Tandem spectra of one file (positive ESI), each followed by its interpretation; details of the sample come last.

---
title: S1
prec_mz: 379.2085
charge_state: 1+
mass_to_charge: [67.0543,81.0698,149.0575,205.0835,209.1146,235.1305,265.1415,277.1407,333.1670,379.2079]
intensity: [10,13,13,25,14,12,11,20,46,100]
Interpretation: A weak lead: FA 18:3;O4 methyl ester, C19H32O6, [M+Na]+. Retention 2.9 min.
Fragment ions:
67.0543 = C5H7+
81.0698 = C6H9+
149.0575 = C7H10NaO2+
205.0835 = C10H14NaO3+
209.1146 = C10H18NaO3+
235.1305 = C12H20NaO3+
265.1415 = C13H22NaO4+
277.1407 = C14H22NaO4+
333.1670 = C17H26NaO5+ loss of C2H6O
379.2079 = C19H32NaO6+ (precursor)

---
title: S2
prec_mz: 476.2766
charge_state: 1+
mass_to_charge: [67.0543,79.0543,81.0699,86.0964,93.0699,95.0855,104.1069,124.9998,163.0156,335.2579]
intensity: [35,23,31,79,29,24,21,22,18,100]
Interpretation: Tentative composition C23H43NO7P+. Retention 2.8 min.
Fragment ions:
67.0543 = C5H7+
79.0543 = C6H7+
81.0699 = C6H9+
86.0964 = C5H12N+
93.0699 = C7H9+
95.0855 = C7H11+
104.1069 = C5H14NO+
124.9998 = C2H6O4P+
163.0156 = C5H8O4P+
335.2579 = C21H35O3+

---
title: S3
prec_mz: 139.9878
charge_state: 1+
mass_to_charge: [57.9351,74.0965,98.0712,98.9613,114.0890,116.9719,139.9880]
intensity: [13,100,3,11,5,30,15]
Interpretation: Likely inorganic or metal-containing ion. This scan alone may not settle the call. Retention 3.2 min.

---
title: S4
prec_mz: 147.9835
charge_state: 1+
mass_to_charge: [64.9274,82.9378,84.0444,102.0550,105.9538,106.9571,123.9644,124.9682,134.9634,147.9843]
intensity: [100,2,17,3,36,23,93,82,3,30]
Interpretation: Likely inorganic or metal-containing ion. Retention 3.0 min.

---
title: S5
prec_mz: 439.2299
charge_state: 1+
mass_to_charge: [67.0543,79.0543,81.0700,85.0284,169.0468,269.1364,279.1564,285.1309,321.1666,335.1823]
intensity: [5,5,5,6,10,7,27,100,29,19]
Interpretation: Tentative composition C21H36NaO8+. This scan alone may not settle the call. Retention 2.7 min.
Fragment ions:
67.0543 = C5H7+
79.0543 = C6H7+
81.0700 = C6H9+
85.0284 = C4H5O2+
169.0468 = C6H10NaO4+
269.1364 = C12H22NaO5+
279.1564 = C14H24NaO4+
285.1309 = C12H22NaO6+
321.1666 = C16H26NaO5+
335.1823 = C17H28NaO5+

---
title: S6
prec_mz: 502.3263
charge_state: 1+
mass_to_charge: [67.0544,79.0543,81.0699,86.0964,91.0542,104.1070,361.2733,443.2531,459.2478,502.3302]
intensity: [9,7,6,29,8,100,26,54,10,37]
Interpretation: Ion C24H50NNaO6P+, likely [M+Na]+ of C24H50NO6P; structure open. Class: Glycerophospholipids. Retention 3.0 min.
Fragment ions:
67.0544 = C5H7+
79.0543 = C6H7+
81.0699 = C6H9+
86.0964 = C5H12N+
91.0542 = C7H7+
104.1070 = C5H14NO+
361.2733 = C23H37O3+
443.2531 = C21H41NaO6P+ loss of C3H9N
502.3302 = C24H50NNaO6P+ (precursor)

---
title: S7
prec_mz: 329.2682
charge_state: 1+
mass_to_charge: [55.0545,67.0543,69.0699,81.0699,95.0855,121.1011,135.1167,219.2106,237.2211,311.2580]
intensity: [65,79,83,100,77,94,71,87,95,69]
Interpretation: A weak lead: MG 16:1, C19H36O4, [M+H]+. Retention 3.1 min.
Fragment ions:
55.0545 = C4H7+
67.0543 = C5H7+
69.0699 = C5H9+
81.0699 = C6H9+
95.0855 = C7H11+
121.1011 = C9H13+
135.1167 = C10H15+
219.2106 = C16H27+
237.2211 = C16H29O+ loss of C3H8O3
311.2580 = C19H35O3+ loss of H2O

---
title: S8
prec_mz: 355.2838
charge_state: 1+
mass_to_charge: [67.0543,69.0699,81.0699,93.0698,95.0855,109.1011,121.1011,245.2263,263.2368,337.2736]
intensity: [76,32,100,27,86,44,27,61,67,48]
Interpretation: Ion C21H39O4+, likely [M+H]+ of C21H38O4; structure open. Retention 3.1 min.
Fragment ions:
67.0543 = C5H7+
69.0699 = C5H9+
81.0699 = C6H9+
93.0698 = C7H9+
95.0855 = C7H11+
109.1011 = C8H13+
121.1011 = C9H13+
245.2263 = C18H29+
263.2368 = C18H31O+ loss of C3H8O3
337.2736 = C21H37O3+ loss of H2O

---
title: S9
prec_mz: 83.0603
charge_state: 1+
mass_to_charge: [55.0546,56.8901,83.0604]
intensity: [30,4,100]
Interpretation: The ion is C4H7N2+. This scan alone may not settle the call. Retention 2.7 min.

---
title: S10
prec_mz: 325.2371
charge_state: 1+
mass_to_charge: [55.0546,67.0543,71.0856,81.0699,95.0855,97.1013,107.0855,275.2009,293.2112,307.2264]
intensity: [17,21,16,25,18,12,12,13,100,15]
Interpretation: A weak lead: FA 18:3;O2 methyl ester, C19H32O4, [M+H]+. Retention 3.3 min.
Fragment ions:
55.0546 = C4H7+
67.0543 = C5H7+
71.0856 = C5H11+
81.0699 = C6H9+
95.0855 = C7H11+
97.1013 = C7H13+
107.0855 = C8H11+
275.2009 = C18H27O2+ loss of CH6O2
293.2112 = C18H29O3+ loss of CH4O
307.2264 = C19H31O3+ loss of H2O

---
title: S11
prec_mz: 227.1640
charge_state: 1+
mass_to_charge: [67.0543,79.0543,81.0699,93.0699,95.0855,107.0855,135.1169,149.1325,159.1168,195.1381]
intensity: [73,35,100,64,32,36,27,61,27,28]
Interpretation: Ion C13H23O3+, likely [M+H]+ of C13H22O3; structure open. Class: Fatty Acyls. Retention 3.0 min.
Fragment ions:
67.0543 = C5H7+
79.0543 = C6H7+
81.0699 = C6H9+
93.0699 = C7H9+
95.0855 = C7H11+
107.0855 = C8H11+
135.1169 = C10H15+ loss of C3H8O3
149.1325 = C11H17+ loss of C2H6O3
159.1168 = C12H15+ loss of CH8O3
195.1381 = C12H19O2+ loss of CH4O

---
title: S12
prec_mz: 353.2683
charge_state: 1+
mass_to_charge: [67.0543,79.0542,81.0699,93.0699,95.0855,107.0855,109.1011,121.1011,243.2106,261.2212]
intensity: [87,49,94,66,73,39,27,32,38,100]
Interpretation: A weak lead: MG 18:3, C21H36O4, [M+H]+. Retention 2.9 min.
Fragment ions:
67.0543 = C5H7+
79.0542 = C6H7+
81.0699 = C6H9+
93.0699 = C7H9+
95.0855 = C7H11+
107.0855 = C8H11+
109.1011 = C8H13+
121.1011 = C9H13+
243.2106 = C18H27+
261.2212 = C18H29O+ loss of C3H8O3

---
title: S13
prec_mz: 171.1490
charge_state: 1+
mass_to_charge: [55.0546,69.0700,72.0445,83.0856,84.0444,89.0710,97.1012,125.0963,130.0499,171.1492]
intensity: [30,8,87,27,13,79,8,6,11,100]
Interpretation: Ion C9H19N2O+, likely [M+H]+ of C9H18N2O; structure open. Retention 2.7 min.
Fragment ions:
55.0546 = C4H7+
69.0700 = C5H9+
72.0445 = C3H6NO+ loss of C6H13N
83.0856 = C6H11+ loss of C3H8N2O
84.0444 = C4H6NO+ loss of C5H13N
89.0710 = C3H9N2O+ loss of C6H10
97.1012 = C7H13+ loss of C2H6N2O
125.0963 = C8H13O+ loss of CH6N2
171.1492 = C9H19N2O+ (precursor)
Candidates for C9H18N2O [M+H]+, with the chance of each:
3-Cyclohexyl-1,1-dimethylurea, CN(C)C(=O)NC1CCCCC1, p=32%
none of these, p=68%

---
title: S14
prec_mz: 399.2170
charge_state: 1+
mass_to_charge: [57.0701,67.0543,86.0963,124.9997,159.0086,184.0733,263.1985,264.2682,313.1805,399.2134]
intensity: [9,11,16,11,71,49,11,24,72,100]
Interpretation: Fragments with one fitting formula: 86.0963 C5H12N+, 67.0543 C5H7+, 57.0701 C4H9+. Retention 3.1 min.

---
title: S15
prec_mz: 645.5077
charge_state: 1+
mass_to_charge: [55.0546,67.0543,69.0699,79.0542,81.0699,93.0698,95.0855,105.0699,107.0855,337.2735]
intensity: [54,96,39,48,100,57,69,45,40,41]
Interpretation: Tentative composition C40H69O6+. Retention 3.1 min.
Fragment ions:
55.0546 = C4H7+
67.0543 = C5H7+
69.0699 = C5H9+
79.0542 = C6H7+
81.0699 = C6H9+
93.0698 = C7H9+
95.0855 = C7H11+
105.0699 = C8H9+
107.0855 = C8H11+
337.2735 = C21H37O3+

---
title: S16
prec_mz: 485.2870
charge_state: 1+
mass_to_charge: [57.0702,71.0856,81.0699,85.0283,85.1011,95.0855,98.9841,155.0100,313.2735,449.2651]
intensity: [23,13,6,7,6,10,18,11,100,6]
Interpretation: A weak lead: LPG 16:0, C22H45O9P, [M+H]+. Retention 3.2 min.
Fragment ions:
57.0702 = C4H9+
71.0856 = C5H11+
81.0699 = C6H9+
85.0283 = C4H5O2+
85.1011 = C6H13+
95.0855 = C7H11+
98.9841 = H4O4P+
155.0100 = C3H8O5P+
313.2735 = C19H37O3+
449.2651 = C22H42O7P+ loss of 2 H2O

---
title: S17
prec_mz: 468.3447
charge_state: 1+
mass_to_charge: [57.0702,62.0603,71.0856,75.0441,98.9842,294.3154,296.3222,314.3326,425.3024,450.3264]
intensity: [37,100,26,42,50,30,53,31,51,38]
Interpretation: Fragments with one fitting formula: 75.0441 C3H7O2+, 71.0856 C5H11+, 62.0603 C2H8NO+, 57.0702 C4H9+. Retention 3.0 min.

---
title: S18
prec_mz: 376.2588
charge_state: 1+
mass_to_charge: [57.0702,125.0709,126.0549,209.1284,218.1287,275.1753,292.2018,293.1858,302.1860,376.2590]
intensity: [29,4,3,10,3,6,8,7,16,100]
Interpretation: Likely CC(C)(C)C(=O)Nc1cc(NC(=O)C(C)(C)C)cc(NC(=O)C(C)(C)C)c1 (C21H33N3O3, [M+H]+). Class: Benzene and substituted derivatives. Retention 2.8 min.
Fragment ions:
57.0702 = C4H9+ (*C(C)(C)C)
125.0709 = C6H9N2O+
126.0549 = C6H8NO2+
209.1284 = C11H17N2O2+
218.1287 = C12H16N3O+
275.1753 = C16H23N2O2+ (*c1cc(NC(=O)C(C)(C)C)cc(NC(=O)C(C)(C)C)c1)
292.2018 = C16H26N3O2+ (*Nc1cc(NC(=O)C(C)(C)C)cc(NC(=O)C(C)(C)C)c1)
293.1858 = C16H25N2O3+ loss of C5H9N
302.1860 = C17H24N3O2+ loss of C4H10O
376.2590 = C21H34N3O3+ (precursor)
Candidates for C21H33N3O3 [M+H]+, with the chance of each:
CC(C)(C)C(=O)Nc1cc(NC(=O)C(C)(C)C)cc(NC(=O)C(C)(C)C)c1, p=75%
none of these, p=25%

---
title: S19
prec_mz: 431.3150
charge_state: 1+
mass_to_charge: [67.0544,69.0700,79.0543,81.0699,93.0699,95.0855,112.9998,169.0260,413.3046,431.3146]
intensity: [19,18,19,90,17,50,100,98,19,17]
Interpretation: Tentative composition C27H43O4+. Retention 3.3 min.
Fragment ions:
67.0544 = C5H7+
69.0700 = C5H9+
79.0543 = C6H7+
81.0699 = C6H9+
93.0699 = C7H9+
95.0855 = C7H11+
413.3046 = C27H41O3+ loss of H2O
431.3146 = C27H43O4+ (precursor)

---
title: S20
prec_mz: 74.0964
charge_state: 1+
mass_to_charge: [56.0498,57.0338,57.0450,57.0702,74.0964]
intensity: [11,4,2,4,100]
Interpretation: Tentative composition C4H12N+. Retention 3.1 min.

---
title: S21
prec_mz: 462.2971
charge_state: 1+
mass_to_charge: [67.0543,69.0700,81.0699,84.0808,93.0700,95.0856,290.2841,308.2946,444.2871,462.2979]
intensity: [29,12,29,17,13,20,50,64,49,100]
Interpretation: Likely the lipid LPE O-18:3 (C23H44NO6P, [M+H]+). Retention 2.9 min.
Fragment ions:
67.0543 = C5H7+
69.0700 = C5H9+
81.0699 = C6H9+
84.0808 = C5H10N+
93.0700 = C7H9+
95.0856 = C7H11+
290.2841 = C20H36N+
308.2946 = C20H38NO+
444.2871 = C23H43NO5P+ loss of H2O
462.2979 = C23H45NO6P+ (precursor)

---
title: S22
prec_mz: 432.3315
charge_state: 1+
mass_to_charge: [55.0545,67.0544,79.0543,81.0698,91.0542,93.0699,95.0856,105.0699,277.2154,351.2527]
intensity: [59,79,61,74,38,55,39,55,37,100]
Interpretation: Tentative composition C23H46NO6+. Another ion of the same compound would help confirm this. Retention 2.7 min.
Fragment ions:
55.0545 = C4H7+
67.0544 = C5H7+
79.0543 = C6H7+
81.0698 = C6H9+
91.0542 = C7H7+
93.0699 = C7H9+
95.0856 = C7H11+
105.0699 = C8H9+
351.2527 = C21H35O4+ loss of C2H11NO2

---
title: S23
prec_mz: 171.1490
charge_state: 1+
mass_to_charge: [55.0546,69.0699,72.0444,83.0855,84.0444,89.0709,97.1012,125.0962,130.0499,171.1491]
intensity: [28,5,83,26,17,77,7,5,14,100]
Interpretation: Ion C9H19N2O+, likely [M+H]+ of C9H18N2O; structure open. Retention 3.1 min.
Fragment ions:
55.0546 = C4H7+
69.0699 = C5H9+
72.0444 = C3H6NO+ loss of C6H13N
83.0855 = C6H11+ loss of C3H8N2O
84.0444 = C4H6NO+ loss of C5H13N
89.0709 = C3H9N2O+ loss of C6H10
97.1012 = C7H13+ loss of C2H6N2O
125.0962 = C8H13O+ loss of CH6N2
171.1491 = C9H19N2O+ (precursor)
Candidates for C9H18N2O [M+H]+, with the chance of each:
3-Cyclohexyl-1,1-dimethylurea, CN(C)C(=O)NC1CCCCC1, p=32%
none of these, p=68%

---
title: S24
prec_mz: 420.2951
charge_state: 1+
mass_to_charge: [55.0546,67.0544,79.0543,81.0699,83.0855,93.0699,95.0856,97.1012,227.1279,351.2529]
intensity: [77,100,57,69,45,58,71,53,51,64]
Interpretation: Tentative composition C21H42NO7+. Retention 2.8 min.
Fragment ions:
55.0546 = C4H7+
67.0544 = C5H7+
79.0543 = C6H7+
81.0699 = C6H9+
83.0855 = C6H11+
93.0699 = C7H9+
95.0856 = C7H11+
97.1012 = C7H13+
227.1279 = C12H19O4+

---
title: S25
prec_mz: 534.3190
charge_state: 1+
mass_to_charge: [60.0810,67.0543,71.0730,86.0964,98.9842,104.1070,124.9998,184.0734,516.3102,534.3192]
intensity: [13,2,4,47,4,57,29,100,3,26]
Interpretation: Likely the lipid PC 18:2 (C26H48NO8P, [M+H]+). Retention 2.7 min.
Fragment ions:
60.0810 = C3H10N+
86.0964 = C5H12N+
98.9842 = H4O4P+
104.1070 = C5H14NO+
124.9998 = C2H6O4P+
184.0734 = C5H15NO4P+
534.3192 = C26H49NO8P+ (precursor)

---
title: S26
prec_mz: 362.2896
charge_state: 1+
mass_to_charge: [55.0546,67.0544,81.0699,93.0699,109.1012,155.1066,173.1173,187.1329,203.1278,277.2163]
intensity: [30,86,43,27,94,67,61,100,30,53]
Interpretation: Ion C19H40NO5+, likely [M+NH4]+ of C19H36O5; structure open. Class: Fatty Acyls. Retention 2.8 min.
Fragment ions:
55.0546 = C4H7+
67.0544 = C5H7+
81.0699 = C6H9+
93.0699 = C7H9+
109.1012 = C8H13+
155.1066 = C9H15O2+
173.1173 = C9H17O3+
187.1329 = C10H19O3+
203.1278 = C10H19O4+
277.2163 = C18H29O2+ loss of CH11NO3

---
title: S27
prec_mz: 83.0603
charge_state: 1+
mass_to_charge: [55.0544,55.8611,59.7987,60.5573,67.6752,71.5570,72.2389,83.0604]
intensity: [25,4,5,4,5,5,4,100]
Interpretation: The ion is C4H7N2+. This scan alone may not settle the call. Retention 2.9 min.

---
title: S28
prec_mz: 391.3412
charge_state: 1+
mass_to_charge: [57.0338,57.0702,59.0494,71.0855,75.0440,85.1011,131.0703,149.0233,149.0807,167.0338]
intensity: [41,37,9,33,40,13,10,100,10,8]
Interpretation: The ion is C22H47O5+. Class: Glycerolipids. Retention 3.2 min.
Fragment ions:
57.0338 = C3H5O+
57.0702 = C4H9+
59.0494 = C3H7O+
71.0855 = C5H11+
75.0440 = C3H7O2+
85.1011 = C6H13+
131.0703 = C6H11O3+
149.0807 = C6H13O4+

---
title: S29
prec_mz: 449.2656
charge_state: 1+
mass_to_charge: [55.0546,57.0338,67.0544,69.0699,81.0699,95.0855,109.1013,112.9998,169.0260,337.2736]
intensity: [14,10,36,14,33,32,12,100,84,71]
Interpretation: [M+H]+ of C22H41O7P; a weak lead is CCCCCC=CCC=CCCCCCCCC(=O)OCC(O)COP(=O)(O)OC or something close to it. Retention 3.2 min.
Fragment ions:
55.0546 = C4H7+
57.0338 = C3H5O+
67.0544 = C5H7+
69.0699 = C5H9+
81.0699 = C6H9+
95.0855 = C7H11+
109.1013 = C8H13+
112.9998 = CH6O4P+
169.0260 = C4H10O5P+
337.2736 = C21H37O3+
Candidates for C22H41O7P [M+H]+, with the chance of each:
CCCCCC=CCC=CCCCCCCCC(=O)OCC(O)COP(=O)(O)OC, p=53%
CCCCCC=CCC=CCCCCCCCC(=O)OC(CO)COP(=O)(O)OC (in silico), p=4%
none of these, p=43%

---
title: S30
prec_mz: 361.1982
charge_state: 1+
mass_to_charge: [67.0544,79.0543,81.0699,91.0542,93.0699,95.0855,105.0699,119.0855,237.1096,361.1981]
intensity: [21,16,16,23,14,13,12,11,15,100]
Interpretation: Tentative composition C19H30NaO5+. Retention 2.9 min.
Fragment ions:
67.0544 = C5H7+
79.0543 = C6H7+
81.0699 = C6H9+
91.0542 = C7H7+
93.0699 = C7H9+
95.0855 = C7H11+
105.0699 = C8H9+
119.0855 = C9H11+
237.1096 = C11H18NaO4+
361.1981 = C19H30NaO5+ (precursor)

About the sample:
MS platform: Q Exactive
Preparation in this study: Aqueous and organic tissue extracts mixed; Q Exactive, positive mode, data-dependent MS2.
Method: Q Exactive, positive mode, ddMS2
Run type: pooled QC
Title: Mice GIMap Oesophagus Positive
MassIVE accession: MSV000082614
